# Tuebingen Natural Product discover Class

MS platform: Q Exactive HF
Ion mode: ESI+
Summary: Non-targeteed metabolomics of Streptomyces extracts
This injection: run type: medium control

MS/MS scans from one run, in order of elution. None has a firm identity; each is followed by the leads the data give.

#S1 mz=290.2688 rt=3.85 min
**low** 60.0450,86.0613,272.2589 [C16H34NO2+]
**mid** 56.0502 [C3H6N+],57.0704 [C4H9+],58.0658 [C3H8N+],71.0861 [C5H11+],118.0865 [C5H12NO2+],122.0816 [C4H12NO3+],222.1532
**high** 74.0605 [C3H8NO+],88.0761 [C4H10NO+]
**top** 242.2475 [C15H32NO+],290.2689 [C16H36NO3+ (precursor)]
Result: Ion C16H36NO3+, likely [M+H]+ of C16H35NO3; structure open.
Candidates for C16H35NO3 [M+H]+, with the chance of each: 49% N,N-bis(2-hydroxyethyl)dodecan-1-amine oxide, CCCCCCCCCCCC[N+]([O-])(CCO)CCO; 51% other

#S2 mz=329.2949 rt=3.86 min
**mid** 152.0446,221.8795
**high** 58.0658 [C3H8N+],237.2325 [C15H29N2+]
**top** 91.0546 [C7H7+],329.2950 [C22H37N2+ (precursor)]
Result: Ion C22H37N2+, likely [M+H]+ of C22H36N2; structure open. Class: Benzene and substituted derivatives.
Candidates for C22H36N2 [M+H]+, with the chance of each: 12% 1-benzyl-4-methyl-2-undecyl-4,5-dihydroimidazole, CCCCCCCCCCCC1=NC(C)CN1Cc1ccccc1; 3% 1-benzyl-3-decyl-2-ethyl-2H-imidazole, CCCCCCCCCCN1C=CN(Cc2ccccc2)C1CC; 85% other

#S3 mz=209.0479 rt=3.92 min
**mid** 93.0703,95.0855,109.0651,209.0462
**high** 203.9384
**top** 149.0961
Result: Small ions: 93.0703 C7H9+.

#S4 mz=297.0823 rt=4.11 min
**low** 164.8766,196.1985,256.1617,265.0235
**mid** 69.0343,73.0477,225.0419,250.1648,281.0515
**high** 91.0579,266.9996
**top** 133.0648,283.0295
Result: Reads as metal adduct ion.

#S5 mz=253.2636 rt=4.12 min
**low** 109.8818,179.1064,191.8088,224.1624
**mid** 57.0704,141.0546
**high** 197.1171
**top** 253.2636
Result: Composition C16H33N2+; not identified further. Another ion of the same compound would help confirm this.

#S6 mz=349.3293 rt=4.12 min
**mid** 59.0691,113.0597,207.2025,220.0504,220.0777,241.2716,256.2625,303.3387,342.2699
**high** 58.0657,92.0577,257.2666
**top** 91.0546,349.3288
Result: Composition C23H42NO+; not identified further. What was isolated is the M+1 isotope of that ion.

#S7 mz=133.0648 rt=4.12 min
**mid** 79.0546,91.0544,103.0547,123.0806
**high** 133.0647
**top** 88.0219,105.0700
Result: Composition C9H9O+; not identified further.

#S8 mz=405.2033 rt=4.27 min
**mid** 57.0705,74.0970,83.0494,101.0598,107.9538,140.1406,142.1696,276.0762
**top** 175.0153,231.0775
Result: Small ions: 101.0598 C5H9O2+, 83.0494 C5H7O+, 74.0970 C4H12N+.
